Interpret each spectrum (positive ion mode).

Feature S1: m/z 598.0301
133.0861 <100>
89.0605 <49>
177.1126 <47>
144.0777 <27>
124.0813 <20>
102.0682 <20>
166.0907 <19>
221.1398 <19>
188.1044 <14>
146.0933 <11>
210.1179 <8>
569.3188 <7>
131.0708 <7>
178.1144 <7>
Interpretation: By mass alone: 89.0605 C4H9O2+. RT 4.6 min.

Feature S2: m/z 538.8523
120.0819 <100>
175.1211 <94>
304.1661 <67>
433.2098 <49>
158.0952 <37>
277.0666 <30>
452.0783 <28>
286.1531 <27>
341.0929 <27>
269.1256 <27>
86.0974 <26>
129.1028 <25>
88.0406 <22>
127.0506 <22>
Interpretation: By mass alone: 120.0819 C8H10N+, 88.0406 C3H6NO2+, 86.0974 C5H12N+. RT 3.1 min.

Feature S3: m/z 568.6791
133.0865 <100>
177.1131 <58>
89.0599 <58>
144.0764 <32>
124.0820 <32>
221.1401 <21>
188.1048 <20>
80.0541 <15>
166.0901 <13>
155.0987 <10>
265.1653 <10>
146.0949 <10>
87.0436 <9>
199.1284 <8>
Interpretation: By mass alone: 144.0764 C5H10N3O2+, 89.0599 C4H9O2+, 87.0436 C4H7O2+. RT 4.5 min.

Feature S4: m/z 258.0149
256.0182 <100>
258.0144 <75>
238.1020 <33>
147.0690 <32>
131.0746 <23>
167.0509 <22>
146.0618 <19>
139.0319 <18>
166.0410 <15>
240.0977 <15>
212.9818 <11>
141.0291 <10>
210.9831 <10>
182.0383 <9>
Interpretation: Unknown. RT 3.2 min.

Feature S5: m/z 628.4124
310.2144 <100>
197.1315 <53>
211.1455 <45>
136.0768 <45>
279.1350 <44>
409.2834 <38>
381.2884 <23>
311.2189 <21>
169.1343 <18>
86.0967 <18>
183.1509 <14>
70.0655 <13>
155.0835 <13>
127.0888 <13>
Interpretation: By mass alone: 136.0768 C8H10NO+, 86.0967 C5H12N+, 70.0655 C4H8N+. RT 3.6 min.

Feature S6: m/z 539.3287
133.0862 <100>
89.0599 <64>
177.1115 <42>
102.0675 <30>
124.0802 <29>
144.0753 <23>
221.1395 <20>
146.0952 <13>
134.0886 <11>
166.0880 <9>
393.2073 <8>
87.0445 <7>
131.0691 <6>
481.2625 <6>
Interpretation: By mass alone: 166.0880 C9H12NO2+, 89.0599 C4H9O2+, 87.0445 C4H7O2+. RT 4.5 min.

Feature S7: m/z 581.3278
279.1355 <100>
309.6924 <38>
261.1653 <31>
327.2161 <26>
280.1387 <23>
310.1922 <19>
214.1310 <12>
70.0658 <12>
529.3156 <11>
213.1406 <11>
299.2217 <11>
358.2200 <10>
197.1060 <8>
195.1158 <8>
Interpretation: By mass alone: 70.0658 C4H8N+. RT 3.3 min.

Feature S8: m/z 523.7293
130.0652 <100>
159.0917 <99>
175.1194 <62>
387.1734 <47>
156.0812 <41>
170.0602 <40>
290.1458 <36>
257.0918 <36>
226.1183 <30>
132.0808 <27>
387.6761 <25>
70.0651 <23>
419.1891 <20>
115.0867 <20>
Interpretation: By mass alone: 159.0917 C10H11N2+, 156.0812 C11H10N+, 132.0808 C9H10N+, 130.0652 C9H8N+, 115.0867 C5H11N2O+, 70.0651 C4H8N+. RT 2.7 min.

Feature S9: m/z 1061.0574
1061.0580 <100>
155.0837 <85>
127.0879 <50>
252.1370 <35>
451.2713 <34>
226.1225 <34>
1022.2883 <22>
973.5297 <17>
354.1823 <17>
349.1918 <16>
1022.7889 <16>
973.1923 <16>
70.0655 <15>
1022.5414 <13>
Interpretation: By mass alone: 127.0879 C6H11N2O+, 70.0655 C4H8N+. RT 2.9 min.

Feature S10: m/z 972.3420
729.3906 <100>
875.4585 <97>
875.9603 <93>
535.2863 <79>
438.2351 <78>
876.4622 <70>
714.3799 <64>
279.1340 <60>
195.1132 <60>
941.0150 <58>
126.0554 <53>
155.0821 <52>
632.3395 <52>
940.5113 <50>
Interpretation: No annotation. RT 4.4 min.

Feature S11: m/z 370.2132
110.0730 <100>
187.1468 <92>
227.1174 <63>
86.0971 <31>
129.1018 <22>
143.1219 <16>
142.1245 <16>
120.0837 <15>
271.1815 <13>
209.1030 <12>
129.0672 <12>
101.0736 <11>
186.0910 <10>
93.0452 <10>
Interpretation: Best ion formula, uncertain: C21H28N3O3+. Confidence 0.54. RT 2.9 min.
Fragment ions: 271.1815 C17H23N2O+ (loss of C4H5NO2); 227.1174 C14H15N2O+; 186.0910 C12H12NO+; 129.0672 C5H9N2O2+; 93.0452 C5H5N2+; 86.0971 C5H12N+

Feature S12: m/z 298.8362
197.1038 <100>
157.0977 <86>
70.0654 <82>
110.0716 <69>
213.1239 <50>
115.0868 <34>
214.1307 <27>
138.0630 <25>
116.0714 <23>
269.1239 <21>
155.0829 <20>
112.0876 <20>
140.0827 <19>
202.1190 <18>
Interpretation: By mass alone: 70.0654 C4H8N+. RT 0.7 min.

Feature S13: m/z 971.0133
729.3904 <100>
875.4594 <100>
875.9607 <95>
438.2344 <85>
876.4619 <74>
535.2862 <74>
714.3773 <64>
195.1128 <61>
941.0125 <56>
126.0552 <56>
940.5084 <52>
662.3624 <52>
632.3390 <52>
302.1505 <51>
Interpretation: No annotation. RT 4.4 min.

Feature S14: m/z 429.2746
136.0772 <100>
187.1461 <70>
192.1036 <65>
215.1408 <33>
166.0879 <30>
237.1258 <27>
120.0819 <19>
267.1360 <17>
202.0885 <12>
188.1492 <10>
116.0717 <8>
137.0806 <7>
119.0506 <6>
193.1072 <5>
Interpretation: By mass alone: 166.0879 C9H12NO2+, 136.0772 C8H10NO+, 120.0819 C8H10N+, 116.0717 C5H10NO2+. RT 3.2 min.

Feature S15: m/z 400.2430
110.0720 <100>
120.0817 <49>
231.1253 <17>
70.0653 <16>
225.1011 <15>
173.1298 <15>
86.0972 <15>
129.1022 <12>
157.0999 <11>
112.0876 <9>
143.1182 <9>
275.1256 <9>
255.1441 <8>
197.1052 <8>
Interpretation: By mass alone: 120.0817 C8H10N+, 86.0972 C5H12N+, 70.0653 C4H8N+. RT 3.4 min.

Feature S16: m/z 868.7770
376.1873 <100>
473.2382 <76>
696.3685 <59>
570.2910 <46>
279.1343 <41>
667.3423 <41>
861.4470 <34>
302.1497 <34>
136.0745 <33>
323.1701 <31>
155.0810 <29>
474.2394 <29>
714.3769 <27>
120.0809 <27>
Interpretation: By mass alone: 120.0809 C8H10N+. RT 4.5 min.

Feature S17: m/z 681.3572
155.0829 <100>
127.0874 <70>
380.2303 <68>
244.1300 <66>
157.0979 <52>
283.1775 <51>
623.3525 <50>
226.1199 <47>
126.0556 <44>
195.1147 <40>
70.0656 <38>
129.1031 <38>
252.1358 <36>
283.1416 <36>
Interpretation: By mass alone: 70.0656 C4H8N+. RT 2.8 min.

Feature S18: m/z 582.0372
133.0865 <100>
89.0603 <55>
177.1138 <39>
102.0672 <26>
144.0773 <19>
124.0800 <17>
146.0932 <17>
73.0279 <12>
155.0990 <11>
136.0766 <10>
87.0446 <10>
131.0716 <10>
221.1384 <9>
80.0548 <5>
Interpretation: By mass alone: 131.0716 C6H11O3+, 89.0603 C4H9O2+, 87.0446 C4H7O2+, 73.0279 C3H5O2+. RT 4.6 min.

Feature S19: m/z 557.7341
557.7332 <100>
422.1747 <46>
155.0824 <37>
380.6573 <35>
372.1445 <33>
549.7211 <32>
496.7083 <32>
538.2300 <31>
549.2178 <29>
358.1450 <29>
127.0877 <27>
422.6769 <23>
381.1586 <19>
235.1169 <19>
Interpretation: By mass alone: 127.0877 C6H11N2O+. RT 1.6 min.

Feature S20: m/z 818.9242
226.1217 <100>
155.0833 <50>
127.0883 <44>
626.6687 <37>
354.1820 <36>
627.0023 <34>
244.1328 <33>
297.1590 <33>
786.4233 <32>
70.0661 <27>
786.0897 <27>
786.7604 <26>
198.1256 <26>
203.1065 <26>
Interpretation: By mass alone: 70.0661 C4H8N+. RT 3.0 min.

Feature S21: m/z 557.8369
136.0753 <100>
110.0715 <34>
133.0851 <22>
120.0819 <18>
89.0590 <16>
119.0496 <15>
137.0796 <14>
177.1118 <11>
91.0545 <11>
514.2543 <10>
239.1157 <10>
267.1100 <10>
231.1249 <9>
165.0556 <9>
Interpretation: By mass alone: 120.0819 C8H10N+, 91.0545 C7H7+, 89.0590 C4H9O2+. RT 4.1 min.

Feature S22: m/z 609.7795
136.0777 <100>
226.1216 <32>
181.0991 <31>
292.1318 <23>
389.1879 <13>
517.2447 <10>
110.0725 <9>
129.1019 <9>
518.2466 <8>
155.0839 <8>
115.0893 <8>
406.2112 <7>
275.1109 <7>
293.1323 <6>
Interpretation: Unassigned. RT 3.1 min.

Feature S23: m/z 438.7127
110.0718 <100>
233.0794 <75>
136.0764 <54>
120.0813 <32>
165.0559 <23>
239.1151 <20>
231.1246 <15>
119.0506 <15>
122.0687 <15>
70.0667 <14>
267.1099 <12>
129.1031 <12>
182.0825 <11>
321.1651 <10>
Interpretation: By mass alone: 120.0813 C8H10N+. RT 3.8 min.

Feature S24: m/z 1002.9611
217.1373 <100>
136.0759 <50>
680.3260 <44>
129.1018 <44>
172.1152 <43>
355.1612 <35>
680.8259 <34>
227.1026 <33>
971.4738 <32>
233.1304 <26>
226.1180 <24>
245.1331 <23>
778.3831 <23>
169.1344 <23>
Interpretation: Unknown. RT 4.2 min.

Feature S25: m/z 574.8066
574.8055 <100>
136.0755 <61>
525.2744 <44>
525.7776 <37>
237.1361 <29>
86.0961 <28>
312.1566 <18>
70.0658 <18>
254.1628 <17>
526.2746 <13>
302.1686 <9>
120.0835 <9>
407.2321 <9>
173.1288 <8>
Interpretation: By mass alone: 86.0961 C5H12N+, 70.0658 C4H8N+. RT 4.3 min.

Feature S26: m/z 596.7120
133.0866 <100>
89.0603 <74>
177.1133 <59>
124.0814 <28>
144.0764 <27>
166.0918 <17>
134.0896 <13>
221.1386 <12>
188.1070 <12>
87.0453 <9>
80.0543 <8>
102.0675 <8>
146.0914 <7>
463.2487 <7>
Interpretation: By mass alone: 144.0764 C5H10N3O2+, 89.0603 C4H9O2+, 87.0453 C4H7O2+. RT 4.6 min.

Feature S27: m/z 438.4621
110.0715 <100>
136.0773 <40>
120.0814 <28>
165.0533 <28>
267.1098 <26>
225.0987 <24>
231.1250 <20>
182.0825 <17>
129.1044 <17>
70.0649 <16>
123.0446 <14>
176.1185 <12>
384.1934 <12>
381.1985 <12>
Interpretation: By mass alone: 136.0773 C8H10NO+, 120.0814 C8H10N+, 70.0649 C4H8N+. RT 3.8 min.

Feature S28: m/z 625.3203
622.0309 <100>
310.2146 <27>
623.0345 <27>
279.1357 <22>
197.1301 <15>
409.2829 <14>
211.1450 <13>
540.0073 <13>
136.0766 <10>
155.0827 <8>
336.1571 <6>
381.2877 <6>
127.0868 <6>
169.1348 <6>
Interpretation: By mass alone: 169.1348 C9H17N2O+, 136.0766 C8H10NO+. RT 3.6 min.

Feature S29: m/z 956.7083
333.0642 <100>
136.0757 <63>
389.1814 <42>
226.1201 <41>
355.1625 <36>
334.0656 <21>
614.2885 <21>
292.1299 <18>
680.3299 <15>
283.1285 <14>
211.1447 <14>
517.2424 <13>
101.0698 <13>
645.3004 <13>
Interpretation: Unassigned. RT 4.0 min.

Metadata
Sample origin: Homo sapiens
Instrument: maXis
Study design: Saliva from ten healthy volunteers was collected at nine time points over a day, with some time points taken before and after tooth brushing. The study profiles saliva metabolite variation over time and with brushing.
Time: time point 5
Method: Vials
Extract: methanol
Material: saliva
Project: SEED - Saliva Metabolomics
